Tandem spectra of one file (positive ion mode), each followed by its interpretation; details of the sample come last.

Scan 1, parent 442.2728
70.0678 9
86.0970 7 C5H12N+
133.0589 6
147.0749 7
173.1273 8 C8H17N2O2+
185.1643 8 C10H21N2O+
213.0889 26
214.0893 5
227.1027 4 C10H15N2O4+
230.1142 100 C9H16N3O4+
231.1138 12 C13H15N2O2+
233.0658 6 C10H9N4O3+
244.1284 25 C10H18N3O4+
Annotation: Likely formula C20H35N5O6 ([M+H]+, ion C20H36N5O6+). RT = 1.8 min.
Chance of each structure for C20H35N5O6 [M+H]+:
- CCC(C)C(N)C(=O)NC(C(=O)N1CCCC1C(=O)NC(CC(N)=O)C(=O)O)C(C)C (in silico) (6%)
- CC(C)CC(N)C(=O)NC(C(=O)N1CCCC1C(=O)NC(CC(N)=O)C(=O)O)C(C)C (in silico) (4%)
- other (90%)

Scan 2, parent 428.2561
70.0690 16
130.0545 16
147.0753 54 C5H11N2O3+
196.0718 10 C8H10N3O3+
198.1028 11 C12H12N3+
217.1212 16 C14H17O2+
227.1010 22
228.1044 22 C14H14NO2+
233.0688 37
239.1094 9 C16H15O2+
244.1285 100 C10H18N3O4+
245.1360 14 C12H21O5+
310.1098 10
314.1802 21 C13H24N5O4+
Annotation: Likely formula C19H33N5O6 ([M+H]+, ion C19H34N5O6+). This scan alone may not settle the call. RT = 1.8 min.
Chance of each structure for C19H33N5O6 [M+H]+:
- CCC(C)C(NC(=O)C(C)N)C(=O)N1CCCC1C(=O)NC(CCC(N)=O)C(=O)O (in silico) (9%)
- CC(C)CC(NC(=O)C(C)N)C(=O)N1CCCC1C(=O)NC(CCC(N)=O)C(=O)O (in silico) (6%)
- other (85%)

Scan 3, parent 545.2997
98.0302 14
119.0811 33 C4H11N2O2+
140.0702 16 C7H10NO2+
185.0915 15 C8H13N2O3+
195.0761 18 C9H11N2O3+
199.1133 16
215.1380 100 C10H19N2O3+
230.1141 67 C9H16N3O4+
244.1289 25 C10H18N3O4+
269.1112 14
283.1013 32
316.1894 44
331.1596 38
417.8856 15
Annotation: Ion formula probably C23H41N6O9+. This scan alone may not settle the call. RT = 1.9 min.
Chance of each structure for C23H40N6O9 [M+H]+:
- CC(C)C(NC(=O)C1CCCN1C(=O)C(NC(=O)C(CCC(N)=O)NC(=O)C(N)C(C)O)C(C)O)C(=O)O (in silico) (10%)
- other (90%)

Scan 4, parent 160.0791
90.0465 4
91.0552 10 C7H7+ (loss of C3H3NO)
96.0524 6
105.0489 4
117.0566 11
118.0628 7
130.0643 6 C9H8N+ (loss of CH2O)
158.0596 7
160.0764 100 C10H10NO+ precursor
Annotation: Likely formula C10H9NO ([M+H]+, ion C10H10NO+). RT = 2.0 min

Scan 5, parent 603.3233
136.0757 9 C8H10NO+
147.0779 14 C5H11N2O3+
169.1337 10 C9H17N2O+
197.1258 24 C5H17N4O4+
217.0811 4
227.1039 7
233.1254 14 C8H17N4O4+
244.1278 100
245.1335 11
261.1193 5 C9H17N4O5+
360.1955 8
407.1945 7
408.1956 4
Annotation: [M+H]+ of C29H42N6O8; probably CC(C)C(N)C(=O)N1CCCC1C(=O)NC(Cc1ccc(O)cc1)C(=O)N1CCCC1C(=O)NC(CCC(N)=O)C(=O)O or a near isomer. Class: Polypeptides. RT = 2.1 min.
Chance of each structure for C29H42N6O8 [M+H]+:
- CC(C)C(N)C(=O)N1CCCC1C(=O)NC(Cc1ccc(O)cc1)C(=O)N1CCCC1C(=O)NC(CCC(N)=O)C(=O)O (76%)
- other (24%)

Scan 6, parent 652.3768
181.1010 8 C14H13+
208.1099 15
211.1445 6 C11H19N2O2+
217.1183 54
218.1191 6
226.1176 6 C10H16N3O3+
276.1709 6 C15H22N3O2+
314.1706 100
315.1745 10
321.1898 12
322.1806 16
339.2072 23
427.2550 9
634.3581 9 C30H48N7O8+ (loss of H2O)
Annotation: Likely formula C30H49N7O9 ([M+H]+, ion C30H50N7O9+). Class: Polypeptides. RT = 2.1 min.
Chance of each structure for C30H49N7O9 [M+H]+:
- CC(C)CC(NC(=O)C1CCCN1C(=O)C(N)CCC(N)=O)C(=O)N1CCCC1C(=O)N1CCCC1C(=O)NC(C(=O)O)C(C)O (in silico) (13%)
- other (87%)

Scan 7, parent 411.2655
84.0533 5
116.0741 21
120.0797 5 C8H10N+
153.1008 5 C8H13N2O+
165.0692 6 C13H9+
169.1375 5
171.1477 14 C9H19N2O+
178.0574 5
181.1019 6 C14H13+
197.1263 6
213.1215 100
220.1151 5
269.0482 5
288.1316 5
Annotation: [M+H]+ of C20H34N4O5; a weak lead is CC(C)C(N)C(=O)NC(C(=O)N1CCCC1C(=O)N1CCCC1C(=O)O)C(C)C or something close to it. This scan alone may not settle the call. RT = 2.1 min.
Chance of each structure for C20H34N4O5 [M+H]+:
- CC(C)C(N)C(=O)NC(C(=O)N1CCCC1C(=O)N1CCCC1C(=O)O)C(C)C (52%)
- other (48%)

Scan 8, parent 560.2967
74.0620 4
130.0496 4 C5H8NO3+
185.0899 5
199.1075 6 C9H15N2O3+
203.1052 33
217.1193 100 C9H17N2O4+
218.1215 12
219.1196 5
231.0995 59
244.1313 5
245.1143 8
330.2104 7 C14H28N5O4+
331.2113 5
Annotation: Likely formula C24H41N5O10 ([M+H]+, ion C24H42N5O10+). Class: Polypeptides. RT = 2.1 min.
Chance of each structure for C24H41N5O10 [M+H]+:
- CCC(C)C(NC(=O)C(CCC(=O)O)NC(=O)C(N)C(C)O)C(=O)N1CCCC1C(=O)NC(C(=O)O)C(C)O (in silico) (10%)
- CC(C)CC(NC(=O)C(CCC(=O)O)NC(=O)C(N)C(C)O)C(=O)N1CCCC1C(=O)NC(C(=O)O)C(C)O (in silico) (5%)
- other (85%)

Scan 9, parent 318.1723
70.0681 15
84.0824 35 C5H10N+
102.0911 13 C5H12NO+
120.0810 21 C8H10N+
135.0916 14
147.1181 32 C11H15+
163.0853 17
181.1095 12
199.1123 15 C14H15O+
227.1158 35
244.1672 20
255.1183 31
300.1695 100
301.1517 13
Annotation: Ion formula probably C18H24NO4+. This scan alone may not settle the call. RT = 2.1 min

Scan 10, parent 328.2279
70.0693 34
71.0708 10
146.0314 9
157.0698 7
158.0138 7
169.1646 7
183.1485 8
208.1131 7
213.1225 8
215.1410 100 C15H19O+
216.1382 11 C14H18NO+
217.1374 9
229.1561 16 C16H21O+ (loss of C5H9NO)
322.1797 8
Annotation: Ion formula probably C21H30NO2+. This spectrum alone may not be enough to confirm it. RT = 2.2 min.
Chance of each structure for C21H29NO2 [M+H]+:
- 1-hydroxy-3-methyl-2-[(E)-undec-2-enyl]quinolin-4-one, CCCCCCCCC=CCc1c(C)c(=O)c2ccccc2n1O (8%)
- CCCCCCC=CCCCCc1cc(O)c2ccccc2[n+]1[O-] (in silico) (7%)
- other (85%)

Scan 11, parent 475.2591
70.0665 10 C4H8N+
136.0736 45
169.1339 35 C9H17N2O+
183.1514 17
197.1272 35 C10H17N2O2+
229.1501 22
233.1278 100 C13H17N2O2+
234.1441 17 C9H20N3O4+
244.1628 28 C11H22N3O3+
261.1210 90
279.1336 27 C14H19N2O4+
360.1842 12
376.1889 20 C19H26N3O5+ (loss of C5H9NO)
380.1075 10
Annotation: Likely formula C24H34N4O6 ([M+H]+, ion C24H35N4O6+). This scan alone may not settle the call. RT = 2.3 min.
Chance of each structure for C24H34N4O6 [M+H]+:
- CC(C)C(N)C(=O)N1CCCC1C(=O)NC(Cc1ccc(O)cc1)C(=O)N1CCCC1C(=O)O (in silico) (15%)
- other (85%)

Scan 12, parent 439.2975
70.0679 29
169.1480 18
175.0680 15
183.1537 63
184.1519 27
211.1426 99 C11H19N2O2+
212.1442 25
229.1565 97
306.1494 16
317.1653 15
326.2073 100 C16H28N3O4+
327.2133 24
337.1597 14
355.6718 14
Annotation: Likely formula C22H38N4O5 ([M+H]+, ion C22H39N4O5+). This scan alone may not settle the call. RT = 2.3 min.
Chance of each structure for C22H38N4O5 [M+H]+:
- CCC(C)C(N)C(=O)N1CCCC1C(=O)NC(CC(C)C)C(=O)N1CCCC1C(=O)O (in silico) (5%)
- CC(C)CC(N)C(=O)N1CCCC1C(=O)NC(CC(C)C)C(=O)N1CCCC1C(=O)O (in silico) (4%)
- CCC(C)C(NC(=O)C1CCCN1C(=O)C(N)CC(C)C)C(=O)N1CCCC1C(=O)O (in silico) (3%)
- other (88%)

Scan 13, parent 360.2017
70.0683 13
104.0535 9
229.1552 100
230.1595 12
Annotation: Ion formula probably C17H30NO7+. This spectrum alone may not be enough to confirm it. Much of the strong signal is not assigned to this ion. RT = 2.3 min

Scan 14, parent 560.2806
120.0818 7 C8H10N+
141.1047 11
169.0978 32 C8H13N2O2+
170.0989 4
217.1338 12 C13H17N2O+
245.1148 100
246.1189 8
298.1535 5
316.1669 6
360.1842 5
392.1790 11
Annotation: [M+H]+ of C27H37N5O8; probably CC(N)C(=O)N1CCCC1C(=O)NC(Cc1ccccc1)C(=O)N1CCCC1C(=O)NC(CCC(=O)O)C(=O)O or a near isomer. Class: Polypeptides. RT = 2.3 min.
Chance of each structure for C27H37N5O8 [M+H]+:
- CC(N)C(=O)N1CCCC1C(=O)NC(Cc1ccccc1)C(=O)N1CCCC1C(=O)NC(CCC(=O)O)C(=O)O (76%)
- other (24%)

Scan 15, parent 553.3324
130.0497 9 C5H8NO3+
183.1493 20 C10H19N2O+
197.1245 16 C5H17N4O4+
211.1428 26 C11H19N2O2+
212.1036 39 C9H14N3O3+
213.0885 25
214.1120 11
229.1532 100 C11H21N2O3+
230.1183 41 C14H16NO2+
244.1289 54 C10H18N3O4+
245.1174 35
326.1911 12 C12H28N3O7+
343.1962 15
440.2533 13
Annotation: Likely formula C26H44N6O7 ([M+H]+, ion C26H45N6O7+). This scan alone may not settle the call. RT = 2.3 min.
Chance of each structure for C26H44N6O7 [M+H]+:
- CC(C)CC(N)C(=O)N1CCCC1C(=O)NC(C(=O)N1CCCC1C(=O)NC(CCC(N)=O)C(=O)O)C(C)C (30%)
- CCC(C)C(N)C(=O)N1CCCC1C(=O)NC(C(=O)N1CCCC1C(=O)NC(CCC(N)=O)C(=O)O)C(C)C (in silico) (6%)
- other (64%)

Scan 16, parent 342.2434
70.0749 9
84.0475 9
86.0964 10 C5H12N+
126.0255 9
153.1009 11 C8H13N2O+
180.0790 8 C13H10N+
193.0757 9
212.1320 9
229.1555 100 C11H21N2O3+
230.1540 12 C15H20NO+
249.1013 10
270.1160 11
275.0893 10
317.1537 10
Annotation: [M+H]+ of C17H31N3O4; a weak lead is diprotin A, CCC(C)C(N)C(=O)N1CCCC1C(=O)NC(C(=O)O)C(C)CC or something close to it. This scan alone may not settle the call. RT = 2.4 min.
Chance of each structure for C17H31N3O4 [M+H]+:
- diprotin A, CCC(C)C(N)C(=O)N1CCCC1C(=O)NC(C(=O)O)C(C)CC (29%)
- Ile-Pro-Leu, CCC(C)C(N)C(=O)N1CCCC1C(=O)NC(CC(C)C)C(=O)O (4%)
- Leu-Pro-Ile, CCC(C)C(NC(=O)C1CCCN1C(=O)C(N)CC(C)C)C(=O)O (3%)
- other (64%)

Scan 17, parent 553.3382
183.1506 28 C10H19N2O+
184.1068 14
210.1592 10 C11H20N3O+
211.1432 22 C11H19N2O2+
212.1033 40 C9H14N3O3+
213.1079 15
229.1568 100
230.1243 14 C8H16N5O3+
244.1301 58 C10H18N3O4+
245.1197 17
309.1449 14 C15H21N2O5+
337.1425 12 C16H21N2O6+
440.2469 21 C20H34N5O6+
553.3419 25
Annotation: Likely formula C26H44N6O7 ([M+H]+, ion C26H45N6O7+). This scan alone may not settle the call. RT = 2.4 min.
Chance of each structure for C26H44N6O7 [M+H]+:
- CC(C)CC(N)C(=O)N1CCCC1C(=O)NC(C(=O)N1CCCC1C(=O)NC(CCC(N)=O)C(=O)O)C(C)C (39%)
- CCC(C)C(N)C(=O)N1CCCC1C(=O)NC(C(=O)N1CCCC1C(=O)NC(CCC(N)=O)C(=O)O)C(C)C (in silico) (5%)
- other (56%)

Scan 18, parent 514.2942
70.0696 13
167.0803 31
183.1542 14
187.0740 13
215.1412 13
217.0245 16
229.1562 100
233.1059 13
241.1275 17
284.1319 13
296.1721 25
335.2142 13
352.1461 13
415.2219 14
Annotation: Likely formula C23H39N5O8 ([M+H]+, ion C23H40N5O8+). This scan alone may not settle the call. RT = 2.4 min

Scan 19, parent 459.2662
157.0969 9 C7H13N2O2+
170.0610 15 C11H8NO+
197.1246 31 C5H17N4O4+
226.1140 8
229.1614 16 C16H21O+
241.0750 9 C17H9N2+
247.1097 12
250.0844 9
263.1387 100 C14H19N2O3+
265.1387 10
346.1719 9
348.1907 9 C18H26N3O4+
357.2052 9
360.1913 31 C19H26N3O4+ (loss of C5H9NO)
Annotation: Likely formula C24H34N4O5 ([M+H]+, ion C24H35N4O5+). This scan alone may not settle the call. RT = 2.4 min.
Chance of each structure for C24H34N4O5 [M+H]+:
- CC(C)C(N)C(=O)N1CCCC1C(=O)N1CCCC1C(=O)NC(Cc1ccccc1)C(=O)O (in silico) (7%)
- CC(C)C(NC(=O)C1CCCN1)C(=O)N1CCCC1C(=O)NC(Cc1ccccc1)C(=O)O (in silico) (4%)
- CC(C)C(N)C(=O)N1CCCC1C(=O)NC(Cc1ccccc1)C(=O)N1CCCC1C(=O)O (in silico) (3%)
- other (86%)

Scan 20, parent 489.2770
70.0669 29 C4H8N+
116.0718 20 C5H10NO2+
126.0541 19 C6H8NO2+
136.0769 23 C8H10NO+
183.1474 65 C10H19N2O+
211.1449 100 C11H19N2O2+
212.1458 20
233.1279 81 C13H17N2O2+
234.1288 25
245.1253 29 C9H17N4O4+
261.1257 66
263.1430 48 C19H19O+
279.1380 70 C19H19O2+
376.1829 21 C19H26N3O5+
Annotation: Ion formula probably C25H37N4O6+. This scan alone may not settle the call. RT = 2.4 min.
Chance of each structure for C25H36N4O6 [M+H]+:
- CC(C)CC(N)C(=O)N1CCCC1C(=O)NC(Cc1ccc(O)cc1)C(=O)N1CCCC1C(=O)O (21%)
- CCC(C)C(N)C(=O)N1CCCC1C(=O)NC(Cc1ccc(O)cc1)C(=O)N1CCCC1C(=O)O (in silico) (3%)
- other (76%)

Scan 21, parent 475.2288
70.0656 13 C4H8N+
137.0913 7 C4H13N2O3+
171.0784 30
175.0677 7
183.1540 14
219.0855 29
227.1428 8 C16H19O+
229.1534 100 C11H21N2O3+
230.1581 13
239.0781 7
253.1375 7
326.0693 7
360.2174 7 C18H34NO4S+
405.1748 7
Annotation: Ion formula probably C20H35N4O7S+. This scan alone may not settle the call. RT = 2.5 min

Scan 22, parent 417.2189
116.0697 14 C5H10NO2+
117.0675 14 C4H9N2O2+
120.0880 9
127.0873 27 C6H11N2O+
146.0542 8 C4H8N3O3+
155.0811 100 C7H11N2O2+
211.0840 8
217.1369 10
226.1771 8
245.1439 9
263.1382 13 C14H19N2O3+
274.1569 8
302.1487 12 C16H20N3O3+
306.7067 10
Annotation: Likely formula C21H28N4O5 ([M+H]+, ion C21H29N4O5+). Class: Polypeptides. This scan alone may not settle the call. RT = 2.5 min.
Chance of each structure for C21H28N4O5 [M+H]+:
- NCC(=O)N1CCCC1C(=O)NC(Cc1ccccc1)C(=O)N1CCCC1C(=O)O (in silico) (12%)
- other (88%)

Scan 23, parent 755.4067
184.1065 12
195.0778 12 C9H11N2O3+
212.1026 97 C9H14N3O3+
213.1048 13
229.1535 100
230.1591 16
309.1469 10
316.1512 13
343.1964 7
413.2014 11
423.2222 8
440.2501 89
441.2531 23
527.2434 11
Annotation: Likely formula C33H54N8O12 ([M+H]+, ion C33H55N8O12+). RT = 2.5 min

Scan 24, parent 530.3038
120.0838 9
127.0889 31
146.0772 7
155.0822 30 C7H11N2O2+
217.1420 17
229.1559 100
230.1581 25
246.1297 7 C18H16N+
286.1830 11 C18H24NO2+
326.2070 8
355.0578 8
383.2346 25 C23H31N2O3+
389.1629 8
391.7387 7
Annotation: [M+H]+ of C27H39N5O6; a weak lead is CCC(C)C(NC(=O)C1CCCN1C(=O)CNC(=O)C1CCCN1C(=O)C(N)Cc1ccccc1)C(=O)O or something close to it. Class: Polypeptides. This scan alone may not settle the call. RT = 2.5 min.
Chance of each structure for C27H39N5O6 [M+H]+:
- CCC(C)C(NC(=O)C1CCCN1C(=O)CNC(=O)C1CCCN1C(=O)C(N)Cc1ccccc1)C(=O)O (33%)
- CC(C)CC(NC(=O)C1CCCN1C(=O)CNC(=O)C1CCCN1C(=O)C(N)Cc1ccccc1)C(=O)O (in silico) (7%)
- CCC(C)C(NC(=O)C1CCCN1C(=O)C(Cc1ccccc1)NC(=O)C1CCCN1C(=O)CN)C(=O)O (3%)
- other (57%)

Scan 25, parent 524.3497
70.0694 22
98.0615 13 C5H8NO+
136.0706 15 C3H10N3O3+
169.1327 100 C9H17N2O+
170.1354 13
185.1648 25 C10H21N2O+
197.1297 39 C10H17N2O2+
213.1679 23
215.1381 14 C10H19N2O3+
217.1308 20
229.1225 12 C15H17O2+
233.1313 20 C18H17+
310.2098 18
352.1812 14
Annotation: Likely formula C26H45N5O6 ([M+H]+, ion C26H46N5O6+). Class: Polypeptides. This scan alone may not settle the call. RT = 2.6 min.
Chance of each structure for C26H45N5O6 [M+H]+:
- CC(C)CC(NC(=O)C(N)C(C)C)C(=O)N1CCCC1C(=O)NC(C(=O)N1CCCC1C(=O)O)C(C)C (48%)
- CCC(C)C(NC(=O)C(N)C(C)C)C(=O)N1CCCC1C(=O)NC(C(=O)N1CCCC1C(=O)O)C(C)C (in silico) (3%)
- other (49%)

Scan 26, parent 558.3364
199.1425 14
213.0841 12 C4H13N4O6+
217.1239 9 C14H17O2+
226.1174 11 C10H16N3O3+
229.1545 15 C11H21N2O3+
230.1596 17 C9H20N5O2+
239.1387 8 C12H19N2O3+
245.1256 12
246.1403 9
263.1367 96
264.1431 23
357.2138 10
360.1890 100
361.1944 20
Annotation: [M+H]+ of C29H43N5O6; probably CC(C)C(N)C(=O)NC(C(=O)N1CCCC1C(=O)N1CCCC1C(=O)NC(Cc1ccccc1)C(=O)O)C(C)C or a near isomer. Class: Polypeptides. This scan alone may not settle the call. RT = 2.7 min.
Chance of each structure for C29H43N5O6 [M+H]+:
- CC(C)C(N)C(=O)NC(C(=O)N1CCCC1C(=O)N1CCCC1C(=O)NC(Cc1ccccc1)C(=O)O)C(C)C (73%)
- other (27%)

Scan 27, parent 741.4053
155.0787 17
183.1493 21 C10H19N2O+
211.1488 16
217.1361 17
230.1133 100
245.1331 19
337.2260 35
338.2217 13
365.2121 46
484.2922 35
512.2851 53
513.2852 16
594.3260 15
741.3972 53 C36H53N8O9+ precursor
Annotation: [M+H]+ of C36H52N8O9; a weak lead is CCC(C)C(NC(=O)C1CCCN1C(=O)CNC(=O)C1CCCN1C(=O)C(N)Cc1ccccc1)C(=O)N1CCCC1C(=O)NC(CC(N)=O)C(=O)O or something close to it. RT = 2.7 min.
Chance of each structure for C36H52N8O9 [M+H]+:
- CCC(C)C(NC(=O)C1CCCN1C(=O)CNC(=O)C1CCCN1C(=O)C(N)Cc1ccccc1)C(=O)N1CCCC1C(=O)NC(CC(N)=O)C(=O)O (53%)
- CC(C)CC(NC(=O)C1CCCN1C(=O)CNC(=O)C1CCCN1C(=O)C(N)Cc1ccccc1)C(=O)N1CCCC1C(=O)NC(CC(N)=O)C(=O)O (in silico) (3%)
- other (44%)

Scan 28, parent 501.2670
70.0677 24
133.0549 30
136.0771 45 C8H10NO+
155.0853 44 C12H11+
183.1527 73
204.1347 28 C8H18N3O3+
213.0865 35
217.1344 44 C13H17N2O+
230.1111 100
233.1280 31 C13H17N2O2+
252.1364 64
261.1232 40 C14H17N2O3+
337.2205 47
338.2219 42
Annotation: Ion formula probably C21H37N6O8+. This spectrum alone may not be enough to confirm it. RT = 2.8 min

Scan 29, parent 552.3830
58.9565 4
98.0617 6 C5H8NO+
183.1471 33
211.1445 38 C11H19N2O2+
229.1556 100 C11H21N2O3+
230.1542 18 C15H20NO+
324.2254 11
338.8298 5
Annotation: Likely formula C28H49N5O6 ([M+H]+, ion C28H50N5O6+). This scan alone may not settle the call. RT = 3.1 min.
Chance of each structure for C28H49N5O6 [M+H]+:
- CCC(C)C(N)C(=O)N1CCCC1C(=O)NC(C(=O)N1CCCC1C(=O)NC(C(=O)O)C(C)CC)C(C)CC (in silico) (11%)
- CC(C)CC(N)C(=O)N1CCCC1C(=O)NC(CC(C)C)C(=O)N1CCCC1C(=O)NC(CC(C)C)C(=O)O (4%)
- other (85%)

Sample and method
Organism: Pseudomonas aeruginosa
MS platform: microTOF LC
Extract: ethyl acetate/methanol
Genotype: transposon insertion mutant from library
Strain: PA14
Study: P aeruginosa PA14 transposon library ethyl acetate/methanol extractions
